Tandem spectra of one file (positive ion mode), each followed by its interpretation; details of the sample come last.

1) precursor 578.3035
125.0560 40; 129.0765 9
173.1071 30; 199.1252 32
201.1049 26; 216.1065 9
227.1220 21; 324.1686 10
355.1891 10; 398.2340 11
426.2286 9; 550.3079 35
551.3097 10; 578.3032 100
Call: Mass differences fit CO to 550.3079. By mass alone: 173.1071 C11H13N2+. Retention time: 129 s.

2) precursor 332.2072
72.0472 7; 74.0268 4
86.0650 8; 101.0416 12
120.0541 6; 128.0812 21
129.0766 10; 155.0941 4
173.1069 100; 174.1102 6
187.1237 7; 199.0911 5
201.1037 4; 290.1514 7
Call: By mass alone: 173.1069 C11H13N2+, 128.0812 C5H10N3O+. Retention time: 131 s.

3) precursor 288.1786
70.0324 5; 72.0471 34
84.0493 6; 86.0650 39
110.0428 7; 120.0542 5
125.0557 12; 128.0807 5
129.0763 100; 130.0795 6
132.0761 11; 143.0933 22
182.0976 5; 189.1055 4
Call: Likely magnesium adduct ion: MgC13H28O5+. Retention time: 133 s.

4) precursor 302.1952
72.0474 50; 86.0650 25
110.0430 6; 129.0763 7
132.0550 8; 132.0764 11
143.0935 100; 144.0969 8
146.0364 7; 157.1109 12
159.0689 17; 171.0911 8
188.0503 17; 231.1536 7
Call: By mass alone: 171.0911 C11H11N2+, 132.0550 C7H6N3+. Retention time: 135 s.

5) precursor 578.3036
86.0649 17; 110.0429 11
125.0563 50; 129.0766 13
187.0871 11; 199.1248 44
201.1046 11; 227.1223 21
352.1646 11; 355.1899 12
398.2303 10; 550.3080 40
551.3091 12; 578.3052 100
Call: Mass differences fit CO to 550.3080. Retention time: 137 s.

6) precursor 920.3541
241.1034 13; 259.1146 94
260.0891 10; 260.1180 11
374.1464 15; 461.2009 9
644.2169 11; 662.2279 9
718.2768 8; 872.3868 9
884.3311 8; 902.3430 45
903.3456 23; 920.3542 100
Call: Mass differences fit H2O to 902.3430. Retention time: 140 s.

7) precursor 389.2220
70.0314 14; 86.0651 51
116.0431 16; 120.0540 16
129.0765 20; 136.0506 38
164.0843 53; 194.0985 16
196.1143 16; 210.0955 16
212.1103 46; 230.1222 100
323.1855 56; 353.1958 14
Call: Unassigned. Retention time: 140 s.

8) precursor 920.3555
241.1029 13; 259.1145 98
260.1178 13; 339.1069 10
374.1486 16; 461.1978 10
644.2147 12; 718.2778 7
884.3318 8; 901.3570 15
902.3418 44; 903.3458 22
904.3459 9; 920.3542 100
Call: Mass differences fit H2O to 902.3418. Retention time: 141 s.

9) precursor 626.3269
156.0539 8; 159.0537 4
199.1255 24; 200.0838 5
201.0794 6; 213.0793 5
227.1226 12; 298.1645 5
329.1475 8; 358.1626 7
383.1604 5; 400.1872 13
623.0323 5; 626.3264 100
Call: Unknown. Retention time: 142 s.

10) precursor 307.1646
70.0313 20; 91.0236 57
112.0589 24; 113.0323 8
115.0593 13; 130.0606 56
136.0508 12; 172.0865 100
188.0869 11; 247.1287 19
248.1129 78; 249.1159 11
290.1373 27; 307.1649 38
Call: Mass differences fit NH3 to 290.1373. By mass alone: 172.0865 C10H10N3+. Retention time: 143 s.

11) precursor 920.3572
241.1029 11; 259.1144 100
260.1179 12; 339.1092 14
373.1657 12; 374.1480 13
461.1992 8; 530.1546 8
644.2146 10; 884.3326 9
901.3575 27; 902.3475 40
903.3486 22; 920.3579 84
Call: Mass differences fit H2O to 902.3475. Retention time: 143 s.

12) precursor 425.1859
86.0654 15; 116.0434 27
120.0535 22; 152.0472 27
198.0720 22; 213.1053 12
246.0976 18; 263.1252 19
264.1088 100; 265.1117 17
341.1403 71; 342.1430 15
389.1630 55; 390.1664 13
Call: Mass differences fit 2 H2O to 389.1630. Retention time: 144 s.

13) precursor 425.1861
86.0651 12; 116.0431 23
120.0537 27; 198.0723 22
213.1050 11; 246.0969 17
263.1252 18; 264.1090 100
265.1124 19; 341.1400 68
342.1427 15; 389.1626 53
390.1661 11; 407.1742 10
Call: Mass differences fit 2 H2O to 389.1626. Retention time: 147 s.

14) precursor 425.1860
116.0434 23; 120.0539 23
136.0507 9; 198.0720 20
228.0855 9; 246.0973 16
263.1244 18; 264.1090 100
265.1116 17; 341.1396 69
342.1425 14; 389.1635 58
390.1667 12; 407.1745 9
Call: Mass differences fit 2 H2O to 389.1635. Retention time: 148 s.

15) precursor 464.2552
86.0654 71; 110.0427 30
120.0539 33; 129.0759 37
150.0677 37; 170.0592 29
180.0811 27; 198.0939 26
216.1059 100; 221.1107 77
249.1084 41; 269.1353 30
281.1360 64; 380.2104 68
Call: No confident match or formula. Retention time: 148 s.

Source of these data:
Organism or sample type: Amanita phalloides
MS platform: impact HD
Extract: methanol
Material: mushroom fruiting body tissue
Setting: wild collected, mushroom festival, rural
Dataset: Mount Pisgah Mushrooms 2019 Samples
Accession: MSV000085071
